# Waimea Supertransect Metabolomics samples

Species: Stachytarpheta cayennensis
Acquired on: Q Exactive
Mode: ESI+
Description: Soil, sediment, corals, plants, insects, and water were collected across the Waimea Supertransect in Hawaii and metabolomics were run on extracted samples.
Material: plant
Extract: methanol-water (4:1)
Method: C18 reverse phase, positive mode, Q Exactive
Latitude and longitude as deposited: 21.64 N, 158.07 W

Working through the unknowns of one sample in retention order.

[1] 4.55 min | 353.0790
75.045 ; intensité 6 C3H7O2+
123.044 ; intensité 36 C7H7O2+
125.015 ; intensité 7 C7H6Cl+
137.060 ; intensité 100 C8H9O2+
141.011 ; intensité 8 C7H6ClO+
141.055 ; intensité 25 C7H9O3+
148.052 ; intensité 5
157.050 ; intensité 31 C7H9O4+
160.052 ; intensité 6
161.060 ; intensité 26 C10H9O2+
165.055 ; intensité 7 C9H9O3+
169.005 ; intensité 15 C8H6ClO2+
169.050 ; intensité 66 C8H9O4+
186.068 ; intensité 10 C12H10O2+•
187.076 ; intensité 7 C12H11O2+
211.075 ; intensité 19 C14H11O2+
212.084 ; intensité 6
213.090 ; intensité 6
214.063 ; intensité 10
215.070 ; intensité 26 C13H11O3+
229.086 ; intensité 21 C14H13O3+
239.071 ; intensité 12 C15H11O3+
257.081 ; intensité 22 C15H13O4+ (C2H5ClO2 lost)
267.065 ; intensité 7 C16H11O4+ (CH7ClO2 lost)
285.077 ; intensité 12 C16H13O5+ (CH5ClO lost)
302.079 ; intensité 14
317.103 ; intensité 12 C17H17O6+ (HCl lost)
353.079 ; intensité 6 precursor
Which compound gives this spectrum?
Ion formula probably C17H18ClO6+.

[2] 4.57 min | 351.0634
159.045 ; intensité 8 C10H7O2+
160.052 ; intensité 31 C10H8O2+•
181.065 ; intensité 11 C13H9O+
185.061 ; intensité 11 C12H9O2+
194.013 ; intensité 9
195.021 ; intensité 100 C10H8ClO2+
199.075 ; intensité 21 C13H11O2+
207.022 ; intensité 13 C11H8ClO2+
210.068 ; intensité 29 C14H10O2+•
221.037 ; intensité 11 C12H10ClO2+
221.059 ; intensité 10
227.070 ; intensité 35 C14H11O3+
231.021 ; intensité 37 C13H8ClO2+
237.055 ; intensité 18 C15H9O3+
238.063 ; intensité 34 C15H10O3+•
245.037 ; intensité 19 C14H10ClO2+
255.021 ; intensité 20 C15H8ClO2+ (C2H8O4 lost)
255.065 ; intensité 29 C15H11O4+ (C2H5ClO2 lost)
256.028 ; intensité 8
256.073 ; intensité 9
263.047 ; intensité 7 C14H12ClO3+ (C3H4O3 lost)
273.031 ; intensité 37 C15H10ClO3+ (C2H6O3 lost)
283.061 ; intensité 9 C16H11O5+ (CH5ClO lost)
291.042 ; intensité 7 C15H12ClO4+ (C2H4O2 lost)
298.086 ; intensité 6
301.071 ; intensité 7 C16H13O6+ (CH3Cl lost)
315.087 ; intensité 18 C17H15O6+ (HCl lost)
337.048 ; intensité 9 C16H14ClO6+ (CH2 lost)
Identity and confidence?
Ion formula probably C17H16ClO6+.

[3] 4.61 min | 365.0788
91.055 ; intensité 4 C7H7+
111.044 ; intensité 5 C6H7O2+
125.023 ; intensité 4
137.060 ; intensité 6 C8H9O2+
139.039 ; intensité 14 C7H7O3+
153.055 ; intensité 18 C8H9O3+
171.021 ; intensité 11 C8H8ClO2+
181.050 ; intensité 32 C9H9O4+
201.091 ; intensité 6 C13H13O2+
209.037 ; intensité 8 C11H10ClO2+
213.091 ; intensité 7 C14H13O2+
223.076 ; intensité 4 C15H11O2+
227.070 ; intensité 9 C14H11O3+
241.086 ; intensité 13 C15H13O3+
251.070 ; intensité 7 C16H11O3+
259.056 ; intensité 13
260.061 ; intensité 21 C15H13ClO2+•
263.047 ; intensité 4 C14H12ClO3+
265.049 ; intensité 4
269.081 ; intensité 21 C16H13O4+ (C2H5ClO2 lost)
287.046 ; intensité 4
291.084 ; intensité 28
292.087 ; intensité 100 C16H17ClO3+•
297.076 ; intensité 15 C17H13O5+ (CH5ClO lost)
305.058 ; intensité 8 C16H14ClO4+ (C2H4O2 lost)
315.043 ; intensité 5 C17H12ClO4+ (CH6O2 lost)
324.114 ; intensité 13
333.052 ; intensité 9 C17H14ClO5+ (CH4O lost)
Best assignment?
Ion formula probably C18H18ClO6+.

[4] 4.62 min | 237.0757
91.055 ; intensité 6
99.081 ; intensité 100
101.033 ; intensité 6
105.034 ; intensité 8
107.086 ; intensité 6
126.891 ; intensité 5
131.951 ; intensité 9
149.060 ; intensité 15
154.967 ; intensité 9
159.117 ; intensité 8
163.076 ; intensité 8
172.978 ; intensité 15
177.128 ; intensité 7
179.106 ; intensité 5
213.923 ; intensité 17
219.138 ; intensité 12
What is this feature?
Formula candidates: C12H13O5+, score 0.80. If right, neutral C12H12O5, [M+H]+. Under C12H13O5+: fragment formulas: 163.076 C10H11O2+, 149.060 C9H9O2+, 107.086 C8H11+, 105.034 C7H5O+, 91.055 C7H7+.

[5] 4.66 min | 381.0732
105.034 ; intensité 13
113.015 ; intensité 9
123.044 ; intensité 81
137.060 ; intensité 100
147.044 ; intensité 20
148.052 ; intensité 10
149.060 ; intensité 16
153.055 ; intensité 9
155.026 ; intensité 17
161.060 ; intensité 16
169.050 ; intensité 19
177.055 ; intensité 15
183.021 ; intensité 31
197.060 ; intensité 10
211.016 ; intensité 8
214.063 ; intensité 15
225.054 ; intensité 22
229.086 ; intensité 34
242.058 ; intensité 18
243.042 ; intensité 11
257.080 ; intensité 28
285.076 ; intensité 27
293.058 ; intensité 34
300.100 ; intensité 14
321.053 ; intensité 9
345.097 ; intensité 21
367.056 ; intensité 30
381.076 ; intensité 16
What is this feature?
Formula candidates: C18H18ClO7+, score 0.41. Neutral losses: HCl to 345.097.

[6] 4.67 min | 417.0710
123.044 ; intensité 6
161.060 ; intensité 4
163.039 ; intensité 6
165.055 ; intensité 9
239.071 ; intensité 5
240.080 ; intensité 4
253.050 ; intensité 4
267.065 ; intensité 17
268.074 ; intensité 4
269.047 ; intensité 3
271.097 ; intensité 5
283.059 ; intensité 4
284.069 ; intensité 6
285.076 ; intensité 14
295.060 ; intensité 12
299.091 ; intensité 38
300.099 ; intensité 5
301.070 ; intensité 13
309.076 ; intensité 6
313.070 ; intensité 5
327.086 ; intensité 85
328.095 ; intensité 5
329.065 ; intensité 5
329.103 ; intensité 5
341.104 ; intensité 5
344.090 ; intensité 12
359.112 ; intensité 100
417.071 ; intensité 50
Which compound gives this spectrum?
Formula candidates: C19H19ClNaO7+, score 0.32.

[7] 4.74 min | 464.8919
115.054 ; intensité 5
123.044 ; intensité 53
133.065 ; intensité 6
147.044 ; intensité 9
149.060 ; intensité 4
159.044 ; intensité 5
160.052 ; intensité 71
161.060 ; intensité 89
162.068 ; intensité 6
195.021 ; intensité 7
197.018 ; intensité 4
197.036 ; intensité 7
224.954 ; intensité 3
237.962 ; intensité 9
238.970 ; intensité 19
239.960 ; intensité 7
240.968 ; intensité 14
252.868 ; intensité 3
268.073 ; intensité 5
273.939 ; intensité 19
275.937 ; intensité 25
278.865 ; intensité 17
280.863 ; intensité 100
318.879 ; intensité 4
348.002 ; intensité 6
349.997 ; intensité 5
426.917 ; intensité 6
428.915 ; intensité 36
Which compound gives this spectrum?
Neutral losses: HCl to 428.915.

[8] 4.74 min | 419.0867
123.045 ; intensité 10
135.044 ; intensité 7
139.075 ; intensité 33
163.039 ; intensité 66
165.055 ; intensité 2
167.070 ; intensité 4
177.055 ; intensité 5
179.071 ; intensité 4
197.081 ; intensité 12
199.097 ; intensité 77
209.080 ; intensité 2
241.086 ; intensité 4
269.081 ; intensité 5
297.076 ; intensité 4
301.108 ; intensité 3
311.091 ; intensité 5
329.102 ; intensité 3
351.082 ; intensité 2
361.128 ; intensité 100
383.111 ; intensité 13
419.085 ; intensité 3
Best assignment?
Formula candidates: C19H21ClNaO7+, score 0.22. Neutral losses: HCl to 383.111.

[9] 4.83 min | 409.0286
94.033 ; intensité 5
100.926 ; intensité 5
123.044 ; intensité 13 C7H7O2+
127.078 ; intensité 5
148.052 ; intensité 35 C9H8O2+•
149.060 ; intensité 30 C9H9O2+
153.053 ; intensité 7
160.052 ; intensité 6
161.061 ; intensité 8 C10H9O2+
182.803 ; intensité 6
183.065 ; intensité 6 C9H11O4+
200.955 ; intensité 10 C7H6BrO2+
207.065 ; intensité 9 C11H11O4+
226.247 ; intensité 6
226.970 ; intensité 100 C9H8BrO2+
230.966 ; intensité 24 C8H8BrO3+
266.058 ; intensité 10 C16H10O4+•
270.090 ; intensité 8
297.075 ; intensité 6
298.084 ; intensité 8
316.981 ; intensité 19 C15H10BrO3+ (C3H8O3 lost)
330.111 ; intensité 15 C18H18O6+•
334.991 ; intensité 12
348.970 ; intensité 12
349.008 ; intensité 22 C16H14BrO4+ (C2H4O2 lost)
374.987 ; intensité 18 C17H12BrO5+ (CH6O lost)
377.002 ; intensité 44 C17H14BrO5+ (CH4O lost)
What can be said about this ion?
Ion formula probably C18H18BrO6+.

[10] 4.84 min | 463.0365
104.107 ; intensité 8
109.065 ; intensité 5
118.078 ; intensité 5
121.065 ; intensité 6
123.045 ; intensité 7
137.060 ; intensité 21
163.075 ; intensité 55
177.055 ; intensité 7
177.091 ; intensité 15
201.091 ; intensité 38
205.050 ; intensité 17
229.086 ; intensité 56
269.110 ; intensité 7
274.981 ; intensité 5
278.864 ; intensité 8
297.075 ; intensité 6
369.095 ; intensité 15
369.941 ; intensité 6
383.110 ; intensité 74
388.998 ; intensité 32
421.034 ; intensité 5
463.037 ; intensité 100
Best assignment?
No annotation.

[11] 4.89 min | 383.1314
176.110 ; intensité 1
231.062 ; intensité 1
235.094 ; intensité 2 C11H16NaO4+
236.029 ; intensité 5 C9H9NaO6+•
259.058 ; intensité 8
263.090 ; intensité 2 C12H16NaO5+
291.084 ; intensité 3 C13H16NaO6+ (C3H8O3 lost)
292.093 ; intensité 3
295.115 ; intensité 2
308.826 ; intensité 1
308.857 ; intensité 1
319.079 ; intensité 6
323.110 ; intensité 16 C14H20NaO7+ (C2H4O2 lost)
351.105 ; intensité 43 C15H20NaO8+ (CH4O lost)
383.131 ; intensité 100 precursor
Which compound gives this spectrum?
Ion formula probably C16H24NaO9+.

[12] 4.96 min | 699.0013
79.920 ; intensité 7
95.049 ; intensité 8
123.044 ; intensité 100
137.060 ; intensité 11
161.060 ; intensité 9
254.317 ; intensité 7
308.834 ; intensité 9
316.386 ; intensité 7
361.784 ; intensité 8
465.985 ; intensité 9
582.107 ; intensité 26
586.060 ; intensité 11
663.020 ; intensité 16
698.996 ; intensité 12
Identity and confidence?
No annotation.

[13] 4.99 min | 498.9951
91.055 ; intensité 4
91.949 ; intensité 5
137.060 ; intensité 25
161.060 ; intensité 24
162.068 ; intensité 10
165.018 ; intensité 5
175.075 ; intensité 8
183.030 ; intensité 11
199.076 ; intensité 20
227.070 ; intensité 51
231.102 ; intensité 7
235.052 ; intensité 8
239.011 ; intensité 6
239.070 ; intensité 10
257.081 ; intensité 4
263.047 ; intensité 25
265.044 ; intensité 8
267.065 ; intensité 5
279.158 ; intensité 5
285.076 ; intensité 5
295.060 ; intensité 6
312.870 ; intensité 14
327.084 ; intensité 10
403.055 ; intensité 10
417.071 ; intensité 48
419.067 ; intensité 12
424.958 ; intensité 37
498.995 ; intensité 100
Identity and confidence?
No annotation.

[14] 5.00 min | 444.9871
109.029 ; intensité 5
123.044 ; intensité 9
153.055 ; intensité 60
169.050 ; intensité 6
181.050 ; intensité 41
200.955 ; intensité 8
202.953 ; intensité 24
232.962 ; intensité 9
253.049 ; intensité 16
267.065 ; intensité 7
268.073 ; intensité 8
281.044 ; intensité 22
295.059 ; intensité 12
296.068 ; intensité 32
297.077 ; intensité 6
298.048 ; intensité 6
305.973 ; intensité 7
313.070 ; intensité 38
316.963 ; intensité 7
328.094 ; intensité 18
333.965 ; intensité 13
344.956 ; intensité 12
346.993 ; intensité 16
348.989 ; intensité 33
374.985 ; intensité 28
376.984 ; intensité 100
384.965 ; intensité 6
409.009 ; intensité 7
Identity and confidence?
Unassigned.

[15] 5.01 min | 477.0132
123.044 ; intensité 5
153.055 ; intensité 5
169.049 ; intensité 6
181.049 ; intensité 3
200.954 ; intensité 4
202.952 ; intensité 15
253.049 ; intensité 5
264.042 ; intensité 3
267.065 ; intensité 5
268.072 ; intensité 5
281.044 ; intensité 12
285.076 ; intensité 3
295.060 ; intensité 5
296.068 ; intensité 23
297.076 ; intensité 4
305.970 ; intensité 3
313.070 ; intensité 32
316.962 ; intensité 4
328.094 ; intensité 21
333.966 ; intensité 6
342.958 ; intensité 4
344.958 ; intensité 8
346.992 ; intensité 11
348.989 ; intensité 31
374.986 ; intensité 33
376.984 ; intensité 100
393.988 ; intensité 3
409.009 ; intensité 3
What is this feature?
Not annotated.

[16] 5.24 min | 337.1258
91.880 ; intensité 2
91.951 ; intensité 2
164.092 ; intensité 2
175.000 ; intensité 6 C7H4NaO4+
189.188 ; intensité 2
193.011 ; intensité 3 C7H6NaO5+
194.115 ; intensité 2
207.026 ; intensité 11 C8H8NaO5+
220.233 ; intensité 2
239.053 ; intensité 3 C9H12NaO6+ (C6H10O lost)
263.954 ; intensité 2
305.099 ; intensité 24 C14H18NaO6+ (CH4O lost)
337.126 ; intensité 100 precursor
What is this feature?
Ion formula probably C15H22NaO7+.

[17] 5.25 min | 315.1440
81.071 ; intensité 3
84.961 ; intensité 4
91.949 ; intensité 4
99.081 ; intensité 64 C6H11O+
132.954 ; intensité 3
135.081 ; intensité 3
143.035 ; intensité 6 C6H7O4+
153.018 ; intensité 100 C7H5O4+
171.029 ; intensité 9 C7H7O5+
185.045 ; intensité 37 C8H9O5+
193.935 ; intensité 3
207.082 ; intensité 3
219.066 ; intensité 3
250.902 ; intensité 7
251.092 ; intensité 6 C13H15O5+ (C2H8O2 lost)
301.128 ; intensité 15 C14H21O7+ (CH2 lost)
Best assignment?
Ion formula probably C15H23O7+. This ion alone may not settle the call.

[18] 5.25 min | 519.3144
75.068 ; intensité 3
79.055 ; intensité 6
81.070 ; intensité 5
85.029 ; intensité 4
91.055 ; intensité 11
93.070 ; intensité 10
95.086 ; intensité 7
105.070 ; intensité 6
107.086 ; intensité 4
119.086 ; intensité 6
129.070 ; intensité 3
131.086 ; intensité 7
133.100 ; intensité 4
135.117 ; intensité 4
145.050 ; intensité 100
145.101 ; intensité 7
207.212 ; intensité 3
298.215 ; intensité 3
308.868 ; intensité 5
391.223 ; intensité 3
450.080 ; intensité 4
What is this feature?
No annotation.

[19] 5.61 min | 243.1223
79.055 ; intensité 9 C6H7+
81.034 ; intensité 23 C5H5O+
81.071 ; intensité 19 C6H9+
91.055 ; intensité 6 C7H7+
93.070 ; intensité 45 C7H9+
95.086 ; intensité 89 C7H11+
105.070 ; intensité 18 C8H9+
109.029 ; intensité 9 C6H5O2+
109.065 ; intensité 8 C7H9O+
113.024 ; intensité 8 C5H5O3+
123.081 ; intensité 100 C8H11O+
125.024 ; intensité 23 C6H5O3+
127.040 ; intensité 6 C6H7O3+
131.034 ; intensité 6 C5H7O4+
133.065 ; intensité 22 C9H9O+
137.023 ; intensité 7
141.018 ; intensité 25 C6H5O4+
145.967 ; intensité 7
151.075 ; intensité 54 C9H11O2+ (C3H8O3 lost)
155.034 ; intensité 42 C7H7O4+ (C5H12O lost)
157.049 ; intensité 10 C7H9O4+ (C5H10O lost)
161.060 ; intensité 9 C10H9O2+ (C2H10O3 lost)
169.050 ; intensité 9 C8H9O4+ (C4H10O lost)
169.087 ; intensité 8 C9H13O3+ (C3H6O2 lost)
179.070 ; intensité 28 C10H11O3+ (C2H8O2 lost)
183.102 ; intensité 60 C10H15O3+ (C2H4O2 lost)
211.097 ; intensité 10 C11H15O4+ (CH4O lost)
243.123 ; intensité 17 precursor
Identity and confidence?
Ion formula probably C12H19O5+.
